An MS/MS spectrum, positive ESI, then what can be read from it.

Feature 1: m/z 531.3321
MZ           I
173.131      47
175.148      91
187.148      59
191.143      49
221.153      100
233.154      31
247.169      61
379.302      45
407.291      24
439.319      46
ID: Likely formula C31H46O7 ([M+H]+, ion C31H47O7+). Retention time: 5.3 min.
Fragment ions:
- 439.319: C29H43O3+ loss of C2H4O4
- 247.169: C16H23O2+
- 233.154: C15H21O2+
- 221.153: C14H21O2+
- 191.143: C13H19O+
- 187.148: C14H19+
- 175.148: C13H19+
Candidates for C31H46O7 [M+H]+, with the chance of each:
- CC(=O)OC1CCC2(C)C(CCC3(C)C2CCC2C4C(C(C)=O)CCC4(C(=O)O)CCC23C)C1(C)C(=O)O: 0.37
- not listed: 0.63

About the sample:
Source given for the study: food metagenome
Mass spectrometer: maXis
Run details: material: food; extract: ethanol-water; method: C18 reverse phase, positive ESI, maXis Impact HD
Study: GFOP - Food - Plate1-26;28
MassIVE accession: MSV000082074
